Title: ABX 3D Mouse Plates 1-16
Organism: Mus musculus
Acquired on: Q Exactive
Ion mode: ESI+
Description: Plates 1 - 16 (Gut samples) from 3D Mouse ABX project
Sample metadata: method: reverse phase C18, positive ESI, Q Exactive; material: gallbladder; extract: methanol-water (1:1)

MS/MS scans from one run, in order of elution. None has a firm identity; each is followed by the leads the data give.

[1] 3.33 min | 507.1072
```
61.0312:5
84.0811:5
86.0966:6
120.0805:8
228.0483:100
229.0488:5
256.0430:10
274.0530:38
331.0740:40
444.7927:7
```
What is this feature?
Fragments with one fitting formula: 120.0805 C8H10N+, 86.0966 C5H12N+, 84.0811 C5H10N+. Ranked ion formulas (unconfirmed): C22H23N2O10S+ (88% of fragment height). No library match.

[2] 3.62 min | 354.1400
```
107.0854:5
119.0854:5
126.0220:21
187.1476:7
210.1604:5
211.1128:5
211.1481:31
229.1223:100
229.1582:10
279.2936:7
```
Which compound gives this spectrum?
Fragments with one fitting formula: 119.0854 C9H11+, 107.0854 C8H11+. Ranked ion formulas (unconfirmed): C17H25ClN3OS+ (77% of fragment height). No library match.

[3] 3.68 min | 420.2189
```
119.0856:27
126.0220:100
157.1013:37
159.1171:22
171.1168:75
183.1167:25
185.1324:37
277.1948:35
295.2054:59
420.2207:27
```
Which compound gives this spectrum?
Fragments with one fitting formula: 171.1168 C13H15+, 159.1171 C12H15+, 157.1013 C12H13+, 119.0856 C9H11+. Ranked ion formulas (unconfirmed): C23H34NO4S+ (97% of fragment height). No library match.

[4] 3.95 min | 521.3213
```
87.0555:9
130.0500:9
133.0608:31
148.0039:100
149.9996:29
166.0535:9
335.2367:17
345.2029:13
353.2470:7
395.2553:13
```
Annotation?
Fragments with one fitting formula: 130.0500 C5H8NO3+, 87.0555 C3H7N2O+. No confident formula. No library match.

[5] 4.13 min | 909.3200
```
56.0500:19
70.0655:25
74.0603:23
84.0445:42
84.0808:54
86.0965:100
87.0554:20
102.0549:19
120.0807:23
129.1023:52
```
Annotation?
Fragments with one fitting formula: 129.1023 C6H13N2O+, 120.0807 C8H10N+, 102.0549 C4H8NO2+, 87.0554 C3H7N2O+, 86.0965 C5H12N+, 84.0808 C5H10N+, 84.0445 C4H6NO+, 74.0603 C3H8NO+, 70.0655 C4H8N+, 56.0500 C3H6N+. Possible markers: 120.0807 (phenylalanine immonium), 86.0965 (leucine or isoleucine immonium), 84.0808 (lysine or pipecolate immonium). No confident formula. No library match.

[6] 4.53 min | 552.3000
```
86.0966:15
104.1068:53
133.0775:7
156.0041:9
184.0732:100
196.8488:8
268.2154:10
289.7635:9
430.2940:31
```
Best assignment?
Fragments with one fitting formula: 104.1068 C5H14NO+, 86.0966 C5H12N+. Possible markers: 104.1068 (choline). No confident formula. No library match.

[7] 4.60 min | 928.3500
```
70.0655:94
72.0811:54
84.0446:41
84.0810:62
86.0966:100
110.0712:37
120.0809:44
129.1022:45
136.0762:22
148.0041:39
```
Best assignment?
Fragments with one fitting formula: 136.0762 C8H10NO+, 129.1022 C6H13N2O+, 120.0809 C8H10N+, 110.0712 C5H8N3+, 86.0966 C5H12N+, 84.0810 C5H10N+, 84.0446 C4H6NO+, 72.0811 C4H10N+, 70.0655 C4H8N+. Possible markers: 136.0762 (tyrosine immonium), 120.0809 (phenylalanine immonium), 110.0712 (histidine immonium). No confident formula. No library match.

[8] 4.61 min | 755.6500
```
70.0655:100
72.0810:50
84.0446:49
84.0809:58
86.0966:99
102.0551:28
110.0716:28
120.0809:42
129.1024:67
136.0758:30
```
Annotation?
Ranked ion formulas (unconfirmed): C44H87N2O7+ (87% of fragment height). If C44H87N2O7+: peaks explained: 136.0758 C8H10NO+, 129.1024 C6H13N2O+, 120.0809 C8H10N+, 102.0551 C4H8NO2+, 86.0966 C5H12N+, 84.0809 C5H10N+, 84.0446 C4H6NO+, 72.0810 C4H10N+, 70.0655 C4H8N+. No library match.

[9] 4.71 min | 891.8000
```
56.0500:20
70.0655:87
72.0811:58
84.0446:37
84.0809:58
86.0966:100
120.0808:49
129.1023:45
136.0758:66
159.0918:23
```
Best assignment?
Fragments with one fitting formula: 159.0918 C10H11N2+, 136.0758 C8H10NO+, 129.1023 C6H13N2O+, 120.0808 C8H10N+, 86.0966 C5H12N+, 84.0809 C5H10N+, 84.0446 C4H6NO+, 72.0811 C4H10N+, 70.0655 C4H8N+, 56.0500 C3H6N+. Possible markers: 159.0918 (tryptophan immonium), 136.0758 (tyrosine immonium), 120.0808 (phenylalanine immonium). No confident formula. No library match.

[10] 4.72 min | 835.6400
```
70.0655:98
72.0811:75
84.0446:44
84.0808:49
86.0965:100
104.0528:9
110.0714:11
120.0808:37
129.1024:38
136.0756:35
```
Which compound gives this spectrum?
Fragments with one fitting formula: 136.0756 C8H10NO+, 129.1024 C6H13N2O+, 120.0808 C8H10N+, 110.0714 C5H8N3+, 86.0965 C5H12N+, 84.0808 C5H10N+, 84.0446 C4H6NO+, 72.0811 C4H10N+, 70.0655 C4H8N+. Possible markers: 136.0756 (tyrosine immonium), 120.0808 (phenylalanine immonium), 86.0965 (leucine or isoleucine immonium). No confident formula. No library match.

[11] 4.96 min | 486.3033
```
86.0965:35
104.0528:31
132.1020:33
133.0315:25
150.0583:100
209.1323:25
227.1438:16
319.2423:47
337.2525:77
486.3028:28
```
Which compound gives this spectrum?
Fragments with one fitting formula: 132.1020 C6H14NO2+, 86.0965 C5H12N+. Possible markers: 86.0965 (leucine or isoleucine immonium). Ranked ion formulas (unconfirmed): C29H44NO3S+ (94% of fragment height). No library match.

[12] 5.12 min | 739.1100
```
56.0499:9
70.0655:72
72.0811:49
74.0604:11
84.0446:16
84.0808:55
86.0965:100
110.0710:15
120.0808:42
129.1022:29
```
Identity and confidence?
Fragments with one fitting formula: 129.1022 C6H13N2O+, 120.0808 C8H10N+, 110.0710 C5H8N3+, 86.0965 C5H12N+, 84.0808 C5H10N+, 84.0446 C4H6NO+, 74.0604 C3H8NO+, 72.0811 C4H10N+, 70.0655 C4H8N+, 56.0499 C3H6N+. Possible markers: 120.0808 (phenylalanine immonium), 110.0710 (histidine immonium), 86.0965 (leucine or isoleucine immonium). Ranked ion formulas (unconfirmed): C21H33N4O21P2+ (90% of fragment height). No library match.

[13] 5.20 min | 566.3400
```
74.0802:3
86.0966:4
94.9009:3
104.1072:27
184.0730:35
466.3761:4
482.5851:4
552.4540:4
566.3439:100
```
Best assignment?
Fragments with one fitting formula: 104.1072 C5H14NO+, 86.0966 C5H12N+. Possible markers: 104.1072 (choline). No confident formula. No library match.

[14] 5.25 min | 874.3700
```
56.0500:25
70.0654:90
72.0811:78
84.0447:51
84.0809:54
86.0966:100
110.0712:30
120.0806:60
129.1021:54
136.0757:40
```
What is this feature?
Fragments with one fitting formula: 136.0757 C8H10NO+, 129.1021 C6H13N2O+, 120.0806 C8H10N+, 110.0712 C5H8N3+, 86.0966 C5H12N+, 84.0809 C5H10N+, 84.0447 C4H6NO+, 72.0811 C4H10N+, 70.0654 C4H8N+, 56.0500 C3H6N+. Possible markers: 136.0757 (tyrosine immonium), 120.0806 (phenylalanine immonium), 110.0712 (histidine immonium). No confident formula. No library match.

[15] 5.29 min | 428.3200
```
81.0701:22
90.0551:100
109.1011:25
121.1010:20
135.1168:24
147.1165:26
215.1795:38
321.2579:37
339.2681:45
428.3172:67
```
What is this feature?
Fragments with one fitting formula: 147.1165 C11H15+, 135.1168 C10H15+, 121.1010 C9H13+, 109.1011 C8H13+, 90.0551 C3H8NO2+, 81.0701 C6H9+. Ranked ion formulas (unconfirmed): C24H46NO3S+ (79% of fragment height). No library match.

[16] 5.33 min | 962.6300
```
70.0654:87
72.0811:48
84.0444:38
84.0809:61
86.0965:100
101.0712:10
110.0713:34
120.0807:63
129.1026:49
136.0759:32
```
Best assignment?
Fragments with one fitting formula: 136.0759 C8H10NO+, 129.1026 C6H13N2O+, 120.0807 C8H10N+, 110.0713 C5H8N3+, 101.0712 C4H9N2O+, 86.0965 C5H12N+, 84.0809 C5H10N+, 84.0444 C4H6NO+, 72.0811 C4H10N+, 70.0654 C4H8N+. Possible markers: 136.0759 (tyrosine immonium), 120.0807 (phenylalanine immonium), 110.0713 (histidine immonium). No confident formula. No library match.

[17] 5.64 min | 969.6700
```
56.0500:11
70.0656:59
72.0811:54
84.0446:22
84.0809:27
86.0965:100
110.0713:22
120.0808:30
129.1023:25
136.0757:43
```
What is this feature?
Fragments with one fitting formula: 136.0757 C8H10NO+, 129.1023 C6H13N2O+, 120.0808 C8H10N+, 110.0713 C5H8N3+, 86.0965 C5H12N+, 84.0809 C5H10N+, 84.0446 C4H6NO+, 72.0811 C4H10N+, 70.0656 C4H8N+, 56.0500 C3H6N+. Possible markers: 136.0757 (tyrosine immonium), 120.0808 (phenylalanine immonium), 110.0713 (histidine immonium). No confident formula. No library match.
